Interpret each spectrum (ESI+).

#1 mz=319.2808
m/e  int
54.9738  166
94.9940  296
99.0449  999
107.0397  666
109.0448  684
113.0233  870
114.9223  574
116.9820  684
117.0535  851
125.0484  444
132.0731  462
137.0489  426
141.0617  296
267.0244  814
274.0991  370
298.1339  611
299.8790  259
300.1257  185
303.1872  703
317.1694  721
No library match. No confident formula. Fragments with one fitting formula: 117.0535 C5H9O3+, 113.0233 C5H5O3+. Retention time: 143 s.

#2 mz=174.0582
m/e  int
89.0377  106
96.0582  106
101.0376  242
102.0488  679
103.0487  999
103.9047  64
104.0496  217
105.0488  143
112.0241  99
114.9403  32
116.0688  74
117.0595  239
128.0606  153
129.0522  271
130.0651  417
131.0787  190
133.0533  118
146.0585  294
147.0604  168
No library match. No confident formula. Fragments with one fitting formula: 116.0688 C5H10NO2+. Retention time: 169 s.

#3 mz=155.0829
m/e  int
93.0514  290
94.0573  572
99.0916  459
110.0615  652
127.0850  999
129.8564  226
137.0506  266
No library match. No confident formula. Neutral losses: CH3NO to 110.0615. Fragments with one fitting formula: 99.0916 C5H11N2+. Retention time: 175 s.

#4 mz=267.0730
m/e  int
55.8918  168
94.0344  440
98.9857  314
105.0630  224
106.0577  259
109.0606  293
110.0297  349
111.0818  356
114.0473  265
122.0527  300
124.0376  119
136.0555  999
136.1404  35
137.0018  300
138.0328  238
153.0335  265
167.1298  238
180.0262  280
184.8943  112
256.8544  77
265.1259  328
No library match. No confident formula. Neutral losses: C5H7NO3 to 138.0328. Fragments with one fitting formula: 111.0818 C7H11O+. Retention time: 176 s.

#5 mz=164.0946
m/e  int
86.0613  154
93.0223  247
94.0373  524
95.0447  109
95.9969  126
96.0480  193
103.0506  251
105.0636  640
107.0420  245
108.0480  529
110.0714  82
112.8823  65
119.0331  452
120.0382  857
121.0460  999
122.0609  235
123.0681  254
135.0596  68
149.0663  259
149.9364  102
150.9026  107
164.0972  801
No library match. No confident formula. Fragments with one fitting formula: 86.0613 C4H8NO+. Retention time: 181 s.

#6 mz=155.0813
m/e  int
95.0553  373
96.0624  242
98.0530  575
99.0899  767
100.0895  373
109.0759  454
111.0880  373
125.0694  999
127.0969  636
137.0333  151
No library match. No confident formula. Neutral losses: CH2O2 to 109.0759. Fragments with one fitting formula: 99.0899 C5H11N2+. Retention time: 188 s.

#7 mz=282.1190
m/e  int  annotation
92.0203  103
97.0368  112
101.0522  123
103.0521  80  C8H7+ (C3H9N5O4 lost)
108.0491  89
109.0593  146  C2H9N2O3+ (C9H7N3O lost)
110.0286  125
112.0325  98
115.0518  73
116.0597  123
117.0492  91
119.0409  310
120.0354  180
122.0902  78  C3H12N3O2+ (C8H4N2O2 lost)
123.0422  87
136.0603  999
137.0450  422  C5H5N4O+ (C6H11NO3 lost)
155.0758  87
265.0775  116
266.0979  82
279.7528  73
280.1072  182
Ion formula probably C11H16N5O4+. Retention time: 189 s.

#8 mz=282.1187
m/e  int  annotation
94.0557  100
96.0482  47
97.0287  102  C5H5O2+ (C6H11N5O2 lost)
98.0245  54  C4H4NO2+ (C7H12N4O2 lost)
99.0401  64
100.0693  41
101.0581  299  C5H9O2+ (C6H7N5O2 lost)
102.0559  47  C4H8NO2+ (C7H8N4O2 lost)
105.0621  48
107.0429  52  C2H7N2O3+ (C9H9N3O lost)
109.0497  112
115.0573  92
118.1345  48
119.0363  252
130.0641  58  C9H8N+ (C2H8N4O4 lost)
136.0596  999
137.0589  131  C8H9O2+ (C3H7N5O2 lost)
155.0852  48
229.7891  48
265.1201  59
266.0935  52
280.1058  71
Ion C11H16N5O4+, likely [M+H]+ of C11H15N5O4; structure open. Retention time: 193 s.

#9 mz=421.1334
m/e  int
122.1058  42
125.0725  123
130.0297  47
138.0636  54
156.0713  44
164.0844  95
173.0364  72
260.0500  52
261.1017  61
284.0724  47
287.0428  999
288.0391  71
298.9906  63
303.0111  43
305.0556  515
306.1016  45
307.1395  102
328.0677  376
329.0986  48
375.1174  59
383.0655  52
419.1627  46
Likely metal adduct ion. Retention time: 195 s.

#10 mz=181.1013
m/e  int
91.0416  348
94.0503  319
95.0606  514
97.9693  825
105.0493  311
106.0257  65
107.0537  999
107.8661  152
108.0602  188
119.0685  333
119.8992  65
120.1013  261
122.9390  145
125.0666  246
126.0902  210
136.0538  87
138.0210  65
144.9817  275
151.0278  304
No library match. No confident formula. Fragments with one fitting formula: 120.1013 C5H14NO2+. Retention time: 202 s.

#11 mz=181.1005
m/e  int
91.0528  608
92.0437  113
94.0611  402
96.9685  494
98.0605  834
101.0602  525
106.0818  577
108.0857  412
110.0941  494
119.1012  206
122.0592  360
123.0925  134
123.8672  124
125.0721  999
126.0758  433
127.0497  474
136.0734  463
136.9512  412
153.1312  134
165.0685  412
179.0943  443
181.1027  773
Possibly a dimer of the ion at 91.0528. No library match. No confident formula. Retention time: 216 s.

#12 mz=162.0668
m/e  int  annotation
93.0373  110
100.0725  500
103.0587  71
105.0667  228
106.0589  67
109.0216  53
113.9946  58
117.0513  58
118.0515  120
120.0535  999  C6H6N3+ (C2H2O lost)
121.0539  152
124.0408  84
130.0617  83
133.0126  43
143.0598  43
Ion C8H8N3O+, likely [M+H]+ of C8H7N3O; structure open. This scan alone may not settle the call. Retention time: 240 s.
Candidates for C8H7N3O [M+H]+, with the chance of each: 4-Acetylimidazo[4,5-c]pyridine, CC(=O)c1nccc2nc[nH]c12 (0.11) | 1-(7H-pyrrolo[2,3-d]pyrimidin-2-yl)ethanone, CC(=O)c1ncc2cc[nH]c2n1 (0.05) | none of these (0.84)

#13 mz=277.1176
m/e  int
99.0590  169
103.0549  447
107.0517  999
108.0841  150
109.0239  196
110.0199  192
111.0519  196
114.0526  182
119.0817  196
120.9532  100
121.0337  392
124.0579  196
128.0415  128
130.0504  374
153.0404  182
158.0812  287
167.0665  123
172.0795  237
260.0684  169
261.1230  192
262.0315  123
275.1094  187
Ion formula C14H17N2O4+; adduct and structure open. This scan alone may not settle the call. Some main peaks are unassigned, so the spectrum may be mixed. Retention time: 251 s.

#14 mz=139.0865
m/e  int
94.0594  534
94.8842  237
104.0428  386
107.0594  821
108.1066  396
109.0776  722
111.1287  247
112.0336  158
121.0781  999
Ion formula C7H11N2O+; adduct and structure open. This scan alone may not settle the call. Retention time: 263 s.

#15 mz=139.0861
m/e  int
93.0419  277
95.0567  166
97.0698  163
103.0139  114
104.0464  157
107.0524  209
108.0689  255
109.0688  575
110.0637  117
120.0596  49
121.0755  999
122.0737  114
Ion C7H11N2O+, likely [M+H]+ of C7H10N2O; structure open. Some main peaks are unassigned, so the spectrum may be mixed. Retention time: 265 s.

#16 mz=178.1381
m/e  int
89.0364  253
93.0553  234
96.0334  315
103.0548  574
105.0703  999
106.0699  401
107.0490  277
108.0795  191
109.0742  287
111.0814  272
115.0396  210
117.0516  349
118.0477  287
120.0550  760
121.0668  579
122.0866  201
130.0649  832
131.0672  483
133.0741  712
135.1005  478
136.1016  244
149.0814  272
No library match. No confident formula. Retention time: 266 s.

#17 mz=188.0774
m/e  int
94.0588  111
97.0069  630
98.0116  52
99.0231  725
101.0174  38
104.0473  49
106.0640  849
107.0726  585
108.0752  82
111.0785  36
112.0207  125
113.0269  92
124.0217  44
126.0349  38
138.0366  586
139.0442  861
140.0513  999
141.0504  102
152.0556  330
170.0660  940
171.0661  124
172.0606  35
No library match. No confident formula. Neutral losses: H2O to 170.0660, 2 H2O to 152.0556. Retention time: 278 s.

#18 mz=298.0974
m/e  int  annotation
94.0364  128
97.0227  48
103.0614  57
104.0261  36
108.0493  44
109.0396  51  C5H5N2O+ (C6H11N3O2S lost)
119.0504  143
121.0620  106
122.0556  105
124.0320  42
133.0536  64
135.0587  99  C4H11N2OS+ (C7H5N3O2 lost)
136.0640  999
137.0481  171
139.0307  41  C6H7N2S+ (C5H9N3O3 lost)
145.0625  48
146.0616  37
247.2746  36
280.0877  66  C11H14N5O2S+ (H2O lost)
281.1207  40
282.1549  40
296.1335  356
Tentatively 5'-methylthioadenosine, CSCC1OC(n2cnc3c(N)ncnc32)C(O)C1O or a related isomer (C11H15N5O3S, [M+H]+). Retention time: 280 s.
Candidates for C11H15N5O3S [M+H]+, with the chance of each: 5'-methylthioadenosine, CSCC1OC(n2cnc3c(N)ncnc32)C(O)C1O (0.25) | CSC1C(CO)OC(n2cnc3c(N)ncnc32)C1O (0.08) | COC1C(S)C(CO)OC1n1cnc2c(N)ncnc21 (0.07) | CSC1C(O)C(CO)OC1n1cnc2c(N)ncnc21 (0.04) | 2-(6-aminopurin-9-yl)-5-(2-sulfanylethyl)oxolane-3,4-diol, Nc1ncnc2c1ncn2C1OC(CCS)C(O)C1O (0.04) | none of these (0.52)

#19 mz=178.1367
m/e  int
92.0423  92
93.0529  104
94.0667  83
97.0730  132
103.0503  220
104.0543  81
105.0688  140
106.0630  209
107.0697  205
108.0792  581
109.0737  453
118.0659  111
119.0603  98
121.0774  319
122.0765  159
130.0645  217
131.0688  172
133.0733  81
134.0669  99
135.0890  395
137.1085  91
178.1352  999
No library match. No confident formula. Fragments with one fitting formula: 137.1085 C8H13N2+. Retention time: 283 s.

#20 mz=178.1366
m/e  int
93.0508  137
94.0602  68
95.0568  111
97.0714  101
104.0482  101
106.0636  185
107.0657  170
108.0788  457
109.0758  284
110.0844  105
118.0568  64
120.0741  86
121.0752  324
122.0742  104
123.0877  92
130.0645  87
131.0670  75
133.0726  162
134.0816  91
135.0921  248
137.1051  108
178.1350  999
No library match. No confident formula. Neutral losses: C4H8 to 122.0742. Retention time: 286 s.

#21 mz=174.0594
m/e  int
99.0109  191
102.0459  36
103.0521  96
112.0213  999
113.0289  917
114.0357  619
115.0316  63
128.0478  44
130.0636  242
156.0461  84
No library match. Ranked ion formulas (unconfirmed): C7H12NO2S+ 0.48. Retention time: 292 s.

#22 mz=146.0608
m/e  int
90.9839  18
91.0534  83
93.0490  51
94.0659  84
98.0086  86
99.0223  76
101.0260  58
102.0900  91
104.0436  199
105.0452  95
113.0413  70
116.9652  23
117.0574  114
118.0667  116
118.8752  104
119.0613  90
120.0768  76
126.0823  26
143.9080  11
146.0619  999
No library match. No confident formula. Neutral losses: CO to 118.0667. Retention time: 304 s.

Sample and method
Sample origin: Bacillus axarquiensis
MS platform: micrOTOF-Q II
Method: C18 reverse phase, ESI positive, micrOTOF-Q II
Insecticidal activity class: C
Material: bacterial culture extract
Medium: A1 liquid medium
Extract: ethyl acetate
Study: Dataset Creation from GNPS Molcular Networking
